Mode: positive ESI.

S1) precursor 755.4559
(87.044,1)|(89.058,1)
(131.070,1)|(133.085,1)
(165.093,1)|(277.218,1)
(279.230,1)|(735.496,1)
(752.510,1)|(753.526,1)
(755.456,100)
Ion formula C38H68NaO13+; adduct and structure open. Another ion of the same compound would help confirm this. It comes off at 7.1 min.

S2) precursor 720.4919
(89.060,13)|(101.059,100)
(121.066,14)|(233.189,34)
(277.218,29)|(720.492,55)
C37H70NO12+; most likely C37H66O12 as [M+NH4]+. No structure assigned. This scan alone may not settle the call. It comes off at 7.3 min.
Ranked candidates for C37H66O12 [M+NH4]+: CCCCCCCCc1ccc(OCCOCCOCCOCCOCCOCCOCCOCCOCCOCCOC(=O)CC)cc1 (in silico) 0.12; CCC(=O)OCCOCCOCCOCCOCCOCCOCCOCCOCCOCCOc1ccc(C(C)(C)CC(C)(C)C)cc1 (in silico) 0.04; CCCCCCCCc1ccc(OCCOCCOCCOCCOCCOCCOCCOCCOCCOCCC(=O)OCC)cc1 0.04; something else 0.80
Peaks: 89.060 C4H9O2+; 101.059 C5H9O2+; 233.189 C16H25O+; 720.492 C37H70NO12+ (precursor)

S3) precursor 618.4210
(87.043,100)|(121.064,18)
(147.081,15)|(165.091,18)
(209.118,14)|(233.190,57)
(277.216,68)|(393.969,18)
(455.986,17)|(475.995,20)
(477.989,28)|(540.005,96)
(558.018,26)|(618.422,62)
[M+NH4]+ of C32H56O10; a weak lead is CCCCCCCCc1ccc(OCCOCCOCCOCCOCCOCCOCCOCCOC(C)=O)cc1 or something close to it. It comes off at 7.1 min.
Ranked candidates for C32H56O10 [M+NH4]+: CCCCCCCCc1ccc(OCCOCCOCCOCCOCCOCCOCCOCCOC(C)=O)cc1 0.28; CC(=O)OCCOCCOCCOCCOCCOCCOCCOCCOc1ccc(C(C)(C)CC(C)(C)C)cc1 (in silico) 0.11; something else 0.61
Peaks: 87.043 C4H7O2+; 121.064 C8H9O+; 147.081 C10H11O+; 165.091 C10H13O2+; 209.118 C12H17O3+; 233.190 C16H25O+; 277.216 C18H29O2+; 618.422 C32H60NO10+ (precursor)

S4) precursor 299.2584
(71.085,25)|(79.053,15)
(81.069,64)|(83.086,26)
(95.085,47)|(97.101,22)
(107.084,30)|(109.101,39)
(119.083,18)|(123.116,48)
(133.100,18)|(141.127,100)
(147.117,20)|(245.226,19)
[M+H]+ of C18H34O3; best candidate, uncertain: 10-Oxooctadecanoic acid, CCCCCCCCC(=O)CCCCCCCCC(=O)O. Likely class: Fatty Acyls. It comes off at 7.2 min.
Ranked candidates for C18H34O3 [M+H]+: 10-Oxooctadecanoic acid, CCCCCCCCC(=O)CCCCCCCCC(=O)O 0.65; something else 0.35
Peaks: 71.085 C5H11+; 79.053 C6H7+; 81.069 C6H9+; 83.086 C6H11+; 95.085 C7H11+; 97.101 C7H13+; 107.084 C8H11+ (loss of C10H24O3); 109.101 C8H13+ (loss of C10H22O3); 123.116 C9H15+ (loss of C9H20O3); 141.127 C9H17O+ (loss of C9H18O2); 147.117 C11H15+ (loss of C7H20O3); 245.226 C18H29+ (loss of 3 H2O)

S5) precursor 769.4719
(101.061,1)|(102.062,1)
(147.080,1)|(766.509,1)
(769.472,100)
Ion formula C39H70NaO13+; adduct and structure open. Another ion of the same compound would help confirm this. It comes off at 7.3 min.

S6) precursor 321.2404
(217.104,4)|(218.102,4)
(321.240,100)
Best ion formula, uncertain: C18H34NaO3+. This scan alone may not settle the call. It comes off at 7.2 min.

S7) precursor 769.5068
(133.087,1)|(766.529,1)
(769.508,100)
Best ion formula, uncertain: C40H74NaO12+. Another ion of the same compound would help confirm this. It comes off at 7.7 min.

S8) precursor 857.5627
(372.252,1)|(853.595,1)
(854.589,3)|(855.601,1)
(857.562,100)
Best ion formula, uncertain: C44H82NaO14+. Another ion of the same compound would help confirm this. It comes off at 7.6 min.

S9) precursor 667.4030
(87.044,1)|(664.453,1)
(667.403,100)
Ion formula C34H60NaO11+; adduct and structure open. Another ion of the same compound would help confirm this. It comes off at 7.1 min.

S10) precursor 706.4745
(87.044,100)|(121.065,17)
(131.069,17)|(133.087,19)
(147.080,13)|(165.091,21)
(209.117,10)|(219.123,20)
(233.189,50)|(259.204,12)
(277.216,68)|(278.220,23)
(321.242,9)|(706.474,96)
Best ion formula, uncertain: C36H68NO12+. This scan alone may not settle the call. It comes off at 7.1 min.
Peaks: 87.044 C4H7O2+; 121.065 C8H9O+; 131.069 C6H11O3+; 147.080 C10H11O+; 165.091 C10H13O2+; 209.117 C12H17O3+; 219.123 C10H19O5+; 233.189 C16H25O+; 259.204 C18H27O+; 277.216 C18H29O2+; 321.242 C20H33O3+; 706.474 C36H68NO12+ (precursor)

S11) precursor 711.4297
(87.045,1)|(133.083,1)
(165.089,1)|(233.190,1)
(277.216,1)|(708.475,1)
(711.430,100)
Best ion formula, uncertain: C36H64NaO12+. It comes off at 7.1 min.
Ranked candidates for C36H64O12 [M+Na]+: CCCCCCCCc1ccc(OCCOCCOCCOCCOCCOCCOCCOCCOCCOCCOC(C)=O)cc1 0.30; CC(=O)OCCOCCOCCOCCOCCOCCOCCOCCOCCOCCOc1ccc(C(C)(C)CC(C)(C)C)cc1 (in silico) 0.06; something else 0.64
Peaks: 87.045 C4H7O2+; 165.089 C8H14NaO2+; 233.190 C16H25O+; 277.216 C18H29O2+; 711.430 C36H64NaO12+ (precursor)

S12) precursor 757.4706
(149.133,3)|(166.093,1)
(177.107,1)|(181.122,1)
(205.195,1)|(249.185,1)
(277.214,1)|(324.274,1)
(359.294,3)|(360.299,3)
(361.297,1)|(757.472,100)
C38H70NaO13+; most likely C38H70O13 as [M+Na]+. No structure assigned. Another ion of the same compound would help confirm this. It comes off at 6.8 min.
Peaks: 149.133 C11H17+; 181.122 C11H17O2+; 205.195 C15H25+; 249.185 C16H25O2+; 359.294 C24H39O2+; 757.472 C38H70NaO13+ (precursor)

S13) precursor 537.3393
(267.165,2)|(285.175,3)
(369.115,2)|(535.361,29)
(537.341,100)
Ion formula C28H50NaO8+; adduct and structure open. Another ion of the same compound would help confirm this. It comes off at 7.5 min.

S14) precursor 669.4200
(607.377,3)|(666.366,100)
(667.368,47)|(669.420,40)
Ion formula C34H62NaO11+; adduct and structure open. Another ion of the same compound would help confirm this. Some main peaks are unassigned, so the spectrum may be mixed. It comes off at 7.3 min.

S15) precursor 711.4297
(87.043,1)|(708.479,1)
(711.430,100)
Best ion formula, uncertain: C36H64NaO12+. Another ion of the same compound would help confirm this. It comes off at 7.1 min.

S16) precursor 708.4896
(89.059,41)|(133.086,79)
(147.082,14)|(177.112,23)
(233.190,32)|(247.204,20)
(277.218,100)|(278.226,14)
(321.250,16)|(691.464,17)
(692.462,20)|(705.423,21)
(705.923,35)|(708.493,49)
Ion formula C36H70NO12+; adduct and structure open. It comes off at 6.8 min.
Peaks: 89.059 C4H9O2+; 177.112 C8H17O4+; 233.190 C16H25O+; 247.204 C17H27O+; 691.464 C36H67O12+ (loss of NH3); 708.493 C36H70NO12+ (precursor)

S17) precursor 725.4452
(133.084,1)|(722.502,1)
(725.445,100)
Best ion formula, uncertain: C43H67O5P2+. This scan alone may not settle the call. It comes off at 7.3 min.

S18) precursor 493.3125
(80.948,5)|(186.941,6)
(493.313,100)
Best ion formula, uncertain: C26H46NaO7+. Another ion of the same compound would help confirm this. It comes off at 8.4 min.

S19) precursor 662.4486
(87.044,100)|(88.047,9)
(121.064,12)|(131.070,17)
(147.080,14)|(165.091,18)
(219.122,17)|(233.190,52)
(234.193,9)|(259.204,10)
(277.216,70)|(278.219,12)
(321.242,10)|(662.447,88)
[M+NH4]+ of C34H60O11; a weak lead is CCCCCCCCc1ccc(OCCOCCOCCOCCOCCOCCOCCOCCOCCOC(C)=O)cc1 or something close to it. This scan alone may not settle the call. It comes off at 7.1 min.
Ranked candidates for C34H60O11 [M+NH4]+: CCCCCCCCc1ccc(OCCOCCOCCOCCOCCOCCOCCOCCOCCOC(C)=O)cc1 0.20; CC(=O)OCCOCCOCCOCCOCCOCCOCCOCCOCCOc1ccc(C(C)(C)CC(C)(C)C)cc1 (in silico) 0.05; something else 0.75
Peaks: 87.044 C4H7O2+; 121.064 C8H9O+; 131.070 C6H11O3+; 147.080 C10H11O+; 165.091 C10H13O2+; 219.122 C10H19O5+; 233.190 C16H25O+; 259.204 C18H27O+; 277.216 C18H29O2+; 321.242 C20H33O3+; 662.447 C34H64NO11+ (precursor)

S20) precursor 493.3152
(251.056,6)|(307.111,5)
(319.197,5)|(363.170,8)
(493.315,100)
Ion formula C26H46NaO7+; adduct and structure open. Another ion of the same compound would help confirm this. It comes off at 7.9 min.

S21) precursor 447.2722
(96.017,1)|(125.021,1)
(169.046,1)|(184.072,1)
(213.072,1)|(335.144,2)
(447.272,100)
Formula candidates: C24H40NaO6+, score 0.15. It comes off at 7.3 min.

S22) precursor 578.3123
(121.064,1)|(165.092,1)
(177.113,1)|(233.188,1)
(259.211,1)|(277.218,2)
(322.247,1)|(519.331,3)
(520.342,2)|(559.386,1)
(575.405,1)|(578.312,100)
Best ion formula, uncertain: C29H49NNaO7S+. Another ion of the same compound would help confirm this. It comes off at 7.4 min.
Peaks: 121.064 C8H9O+; 165.092 C10H13O2+; 277.218 C15H33O2S+; 519.331 C28H48NaO7+ (loss of CHNS); 578.312 C29H49NNaO7S+ (precursor)

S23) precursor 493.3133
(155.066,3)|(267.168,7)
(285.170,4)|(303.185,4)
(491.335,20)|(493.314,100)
Ion formula C26H46NaO7+; adduct and structure open. Another ion of the same compound would help confirm this. It comes off at 7.5 min.

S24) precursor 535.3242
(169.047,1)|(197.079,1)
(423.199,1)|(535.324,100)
Best ion formula, uncertain: C28H48NaO8+. This scan alone may not settle the call. It comes off at 7.2 min.
Peaks: 423.199 C20H32NaO8+ (loss of C8H16); 535.324 C28H48NaO8+ (precursor)

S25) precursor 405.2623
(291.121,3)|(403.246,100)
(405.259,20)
Best ion formula, uncertain: C22H38NaO5+. This scan alone may not settle the call. It comes off at 7.3 min.

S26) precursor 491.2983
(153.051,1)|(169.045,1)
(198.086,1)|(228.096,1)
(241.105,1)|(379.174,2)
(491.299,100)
C26H44NaO7+; most likely C26H44O7 as [M+Na]+. No structure assigned. It comes off at 7.2 min.
Peaks: 153.051 C6H10NaO3+; 169.045 C6H10NaO4+; 379.174 C18H28NaO7+ (loss of C8H16); 491.299 C26H44NaO7+ (precursor)

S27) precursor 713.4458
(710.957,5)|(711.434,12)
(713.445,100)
Best ion formula, uncertain: C36H66NaO12+. Another ion of the same compound would help confirm this. It comes off at 8.6 min.

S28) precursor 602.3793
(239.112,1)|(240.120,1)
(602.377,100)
Best ion formula, uncertain: C27H56NO13+. This scan alone may not settle the call. It comes off at 8.0 min.
Peaks: 239.112 C9H19O7+; 602.377 C27H56NO13+ (precursor)

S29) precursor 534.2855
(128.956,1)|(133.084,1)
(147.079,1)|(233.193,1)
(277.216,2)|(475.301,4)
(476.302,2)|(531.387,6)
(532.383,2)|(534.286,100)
Best ion formula, uncertain: C27H45NNaO6S+. This scan alone may not settle the call. It comes off at 7.4 min.

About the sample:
Sample origin: Homo sapiens
Instrument: maXis
Preparation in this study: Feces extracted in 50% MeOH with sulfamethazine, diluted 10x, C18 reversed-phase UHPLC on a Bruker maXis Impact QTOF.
Sample: extract: 50% methanol; material: feces; method: C18 RP-UHPLC, Bruker maXis Impact; treatment: no buffer; clinical group: HIV infection with opioid and methamphetamine addiction
Title: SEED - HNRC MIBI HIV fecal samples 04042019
